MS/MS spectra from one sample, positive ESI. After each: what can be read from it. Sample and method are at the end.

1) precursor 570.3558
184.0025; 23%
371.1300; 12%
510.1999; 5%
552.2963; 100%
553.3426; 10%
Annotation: Composition C30H53NO7P+; not identified further. A better scan would help confirm this. Some main peaks are unassigned, so the spectrum may be mixed. Eluted at 7.4 min.

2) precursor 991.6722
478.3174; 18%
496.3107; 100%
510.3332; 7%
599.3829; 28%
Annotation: Composition C48H101N2O14P2+; not identified further. A better scan would help confirm this. Eluted at 7.5 min.
Assigned peaks: 599.3829: C29H61O8P2+ | 510.3332: C28H49NO5P+ | 478.3174: C27H44NO6+

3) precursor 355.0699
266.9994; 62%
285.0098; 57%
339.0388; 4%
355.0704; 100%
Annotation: Likely siloxane background ion. Eluted at 7.5 min.

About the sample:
Organism or sample type: Homo sapiens
Instrument: LTQ Velos ETD
Study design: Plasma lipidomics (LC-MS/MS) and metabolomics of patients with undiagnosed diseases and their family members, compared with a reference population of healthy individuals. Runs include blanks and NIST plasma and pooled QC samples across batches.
Material: blood plasma
Method: LC-MS/MS lipidomics, positive mode
Clinical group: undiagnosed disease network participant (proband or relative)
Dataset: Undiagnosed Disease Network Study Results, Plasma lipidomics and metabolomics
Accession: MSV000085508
